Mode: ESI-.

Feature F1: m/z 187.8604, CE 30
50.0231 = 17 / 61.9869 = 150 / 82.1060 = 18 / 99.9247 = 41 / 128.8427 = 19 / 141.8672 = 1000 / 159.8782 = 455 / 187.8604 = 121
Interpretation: Likely inorganic or metal-containing ion. (p = 0.80). Elutes at 14.3 min.

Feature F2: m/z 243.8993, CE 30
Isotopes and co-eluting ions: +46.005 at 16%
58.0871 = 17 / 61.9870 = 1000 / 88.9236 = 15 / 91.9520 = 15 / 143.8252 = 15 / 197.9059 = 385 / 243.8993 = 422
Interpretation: Likely inorganic or metal-containing ion. A better scan would help confirm this. (p = 0.78). Elutes at 14.3 min.

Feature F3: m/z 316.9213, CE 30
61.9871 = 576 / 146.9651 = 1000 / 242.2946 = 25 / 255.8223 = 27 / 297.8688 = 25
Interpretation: Likely inorganic or metal-containing ion. (p = 0.65). Elutes at 14.3 min.

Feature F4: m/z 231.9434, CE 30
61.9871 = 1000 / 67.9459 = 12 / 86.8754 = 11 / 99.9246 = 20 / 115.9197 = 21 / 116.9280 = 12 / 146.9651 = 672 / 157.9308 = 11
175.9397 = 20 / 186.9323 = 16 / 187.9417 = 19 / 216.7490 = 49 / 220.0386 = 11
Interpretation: Likely inorganic or metal-containing ion. (p = 0.80). Elutes at 14.3 min.

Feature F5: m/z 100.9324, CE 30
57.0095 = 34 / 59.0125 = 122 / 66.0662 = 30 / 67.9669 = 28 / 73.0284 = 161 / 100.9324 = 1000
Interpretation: Unknown. Elutes at 14.3 min.

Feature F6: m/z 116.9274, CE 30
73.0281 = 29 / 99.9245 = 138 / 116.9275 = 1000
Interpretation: Likely inorganic or metal-containing ion. A better scan would help confirm this. (p = 0.78). Elutes at 14.3 min.

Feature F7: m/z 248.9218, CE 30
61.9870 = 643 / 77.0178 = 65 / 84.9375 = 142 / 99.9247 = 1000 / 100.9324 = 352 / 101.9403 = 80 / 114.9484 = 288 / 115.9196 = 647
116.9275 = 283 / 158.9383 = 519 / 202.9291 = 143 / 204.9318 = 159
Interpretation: Likely inorganic or metal-containing ion. (p = 0.80). Elutes at 14.3 min.

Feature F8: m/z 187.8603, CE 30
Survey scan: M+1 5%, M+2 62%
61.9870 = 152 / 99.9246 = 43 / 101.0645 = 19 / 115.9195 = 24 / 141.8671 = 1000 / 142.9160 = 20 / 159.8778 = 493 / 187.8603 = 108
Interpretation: Likely inorganic or metal-containing ion. (p = 0.80). Elutes at 14.3 min.

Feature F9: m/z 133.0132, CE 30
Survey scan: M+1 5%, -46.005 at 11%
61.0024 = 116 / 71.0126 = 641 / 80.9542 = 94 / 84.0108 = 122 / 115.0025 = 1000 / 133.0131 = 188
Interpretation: Ion formula probably C4H5O5-. (p = 0.83). Elutes at 14.4 min.
Assigned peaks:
  m/z 133.0131 precursor
  m/z 115.0025 C4H3O4- (H2O lost)
  m/z 71.0126 C3H3O2- (CH2O3 lost)

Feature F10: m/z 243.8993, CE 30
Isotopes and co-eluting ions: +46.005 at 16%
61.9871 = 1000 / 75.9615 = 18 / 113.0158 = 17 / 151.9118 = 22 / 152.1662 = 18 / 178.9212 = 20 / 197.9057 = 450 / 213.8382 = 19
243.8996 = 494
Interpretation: Likely inorganic or metal-containing ion. A better scan would help confirm this. (p = 0.78). Elutes at 14.4 min.

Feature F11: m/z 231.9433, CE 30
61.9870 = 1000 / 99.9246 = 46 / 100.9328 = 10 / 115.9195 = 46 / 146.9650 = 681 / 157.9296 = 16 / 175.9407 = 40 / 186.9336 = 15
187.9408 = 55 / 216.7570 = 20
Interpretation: Likely inorganic or metal-containing ion. (p = 0.80). Elutes at 14.4 min.

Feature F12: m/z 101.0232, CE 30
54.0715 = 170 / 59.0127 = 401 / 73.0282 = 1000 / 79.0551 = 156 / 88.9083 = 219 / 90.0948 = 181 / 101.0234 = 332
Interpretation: Ion formula probably C4H5O3-. A better scan would help confirm this. (p = 0.88) The spectrum may be mixed. Elutes at 14.4 min.
Assigned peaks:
  m/z 101.0234 precursor
  m/z 73.0282 C3H5O2- (CO lost)
  m/z 59.0127 C2H3O2- (C2H2O lost)

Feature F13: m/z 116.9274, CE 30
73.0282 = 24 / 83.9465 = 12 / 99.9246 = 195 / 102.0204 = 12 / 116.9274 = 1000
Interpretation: Likely inorganic or metal-containing ion. (p = 0.65). Elutes at 14.4 min.

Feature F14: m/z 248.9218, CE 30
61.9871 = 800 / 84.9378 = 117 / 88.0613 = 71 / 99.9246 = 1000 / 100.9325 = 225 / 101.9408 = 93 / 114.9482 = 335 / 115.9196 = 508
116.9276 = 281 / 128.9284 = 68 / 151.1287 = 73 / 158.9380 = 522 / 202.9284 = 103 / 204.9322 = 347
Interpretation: Likely inorganic or metal-containing ion. (p = 0.80). Elutes at 14.4 min.

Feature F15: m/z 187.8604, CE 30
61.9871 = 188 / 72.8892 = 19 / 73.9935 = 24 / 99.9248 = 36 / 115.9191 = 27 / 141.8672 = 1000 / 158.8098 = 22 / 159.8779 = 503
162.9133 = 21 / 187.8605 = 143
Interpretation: Likely inorganic or metal-containing ion. (p = 0.80). Elutes at 14.4 min.

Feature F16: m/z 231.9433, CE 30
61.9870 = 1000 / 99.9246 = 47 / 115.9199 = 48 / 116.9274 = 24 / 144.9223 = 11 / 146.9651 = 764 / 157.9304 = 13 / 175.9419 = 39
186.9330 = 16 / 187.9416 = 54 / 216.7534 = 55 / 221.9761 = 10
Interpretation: Likely inorganic or metal-containing ion. (p = 0.80). Elutes at 14.4 min.

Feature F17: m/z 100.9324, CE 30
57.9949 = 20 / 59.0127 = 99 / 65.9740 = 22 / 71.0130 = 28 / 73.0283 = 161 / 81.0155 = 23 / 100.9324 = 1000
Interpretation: No confident match or formula. Elutes at 14.4 min.

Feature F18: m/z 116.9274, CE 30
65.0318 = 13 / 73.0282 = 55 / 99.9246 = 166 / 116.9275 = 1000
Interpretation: Likely inorganic or metal-containing ion. A better scan would help confirm this. (p = 0.78). Elutes at 14.4 min.

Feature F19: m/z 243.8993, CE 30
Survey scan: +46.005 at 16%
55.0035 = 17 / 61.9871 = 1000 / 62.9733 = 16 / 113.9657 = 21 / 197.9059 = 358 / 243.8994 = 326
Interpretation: Likely inorganic or metal-containing ion. A better scan would help confirm this. (p = 0.78). Elutes at 14.4 min.

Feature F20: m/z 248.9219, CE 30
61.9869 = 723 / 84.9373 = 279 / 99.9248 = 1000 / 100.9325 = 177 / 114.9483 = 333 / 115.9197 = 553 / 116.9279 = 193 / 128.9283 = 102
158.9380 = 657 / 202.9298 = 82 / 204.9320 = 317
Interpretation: Likely inorganic or metal-containing ion. (p = 0.80). Elutes at 14.4 min.

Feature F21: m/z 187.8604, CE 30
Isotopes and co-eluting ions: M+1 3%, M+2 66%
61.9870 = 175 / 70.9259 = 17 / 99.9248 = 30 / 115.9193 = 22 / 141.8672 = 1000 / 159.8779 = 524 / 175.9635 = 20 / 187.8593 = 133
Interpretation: Likely inorganic or metal-containing ion. (p = 0.80). Elutes at 14.4 min.

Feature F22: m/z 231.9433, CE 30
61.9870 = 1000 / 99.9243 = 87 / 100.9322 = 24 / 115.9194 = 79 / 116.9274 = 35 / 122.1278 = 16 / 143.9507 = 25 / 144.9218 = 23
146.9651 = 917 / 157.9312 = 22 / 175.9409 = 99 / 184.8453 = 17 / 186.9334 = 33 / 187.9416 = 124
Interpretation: Likely inorganic or metal-containing ion. (p = 0.80). Elutes at 14.5 min.

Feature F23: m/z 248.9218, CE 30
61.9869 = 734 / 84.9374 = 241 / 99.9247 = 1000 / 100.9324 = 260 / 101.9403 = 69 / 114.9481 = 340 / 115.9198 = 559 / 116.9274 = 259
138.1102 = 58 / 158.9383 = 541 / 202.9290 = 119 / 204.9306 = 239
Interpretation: Likely inorganic or metal-containing ion. (p = 0.80). Elutes at 14.5 min.

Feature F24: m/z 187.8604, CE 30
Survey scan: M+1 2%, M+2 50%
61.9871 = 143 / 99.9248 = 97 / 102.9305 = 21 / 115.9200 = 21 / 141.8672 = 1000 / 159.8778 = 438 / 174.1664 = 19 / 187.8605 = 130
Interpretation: Likely inorganic or metal-containing ion. (p = 0.80). Elutes at 14.5 min.

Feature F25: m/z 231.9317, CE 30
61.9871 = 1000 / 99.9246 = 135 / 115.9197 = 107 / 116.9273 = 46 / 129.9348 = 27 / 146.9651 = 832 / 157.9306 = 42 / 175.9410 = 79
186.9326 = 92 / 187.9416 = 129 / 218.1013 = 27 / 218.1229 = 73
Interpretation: Likely inorganic or metal-containing ion. (p = 0.80) The spectrum may be mixed. Elutes at 14.5 min.

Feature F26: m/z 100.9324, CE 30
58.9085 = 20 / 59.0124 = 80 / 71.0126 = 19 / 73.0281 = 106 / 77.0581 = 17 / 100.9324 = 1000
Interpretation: Not annotated. Elutes at 14.5 min.

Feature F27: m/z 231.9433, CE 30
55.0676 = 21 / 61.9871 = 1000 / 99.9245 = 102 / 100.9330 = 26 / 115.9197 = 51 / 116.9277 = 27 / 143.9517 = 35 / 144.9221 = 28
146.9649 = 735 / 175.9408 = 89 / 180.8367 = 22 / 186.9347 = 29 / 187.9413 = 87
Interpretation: Likely inorganic or metal-containing ion. (p = 0.80). Elutes at 14.5 min.

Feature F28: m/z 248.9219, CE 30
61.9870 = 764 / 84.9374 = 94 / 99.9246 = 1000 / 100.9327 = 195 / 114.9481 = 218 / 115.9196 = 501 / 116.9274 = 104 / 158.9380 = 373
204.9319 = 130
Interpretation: Likely inorganic or metal-containing ion. (p = 0.80). Elutes at 14.6 min.

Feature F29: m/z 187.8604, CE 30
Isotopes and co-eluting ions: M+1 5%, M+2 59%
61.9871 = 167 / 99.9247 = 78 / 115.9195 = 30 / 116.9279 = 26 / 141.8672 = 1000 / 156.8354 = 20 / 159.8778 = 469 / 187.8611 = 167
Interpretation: Likely inorganic or metal-containing ion. (p = 0.80). Elutes at 14.6 min.

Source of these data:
Sample origin: Arabidopsis thaliana
Mass spectrometer: Thermo Q Exactive HF hybrid Orbitrap
Sample metadata: material: plant tissue; method: HILIC amide, negative mode
Project: Arabidopsis Nit1 knockout metabolomics
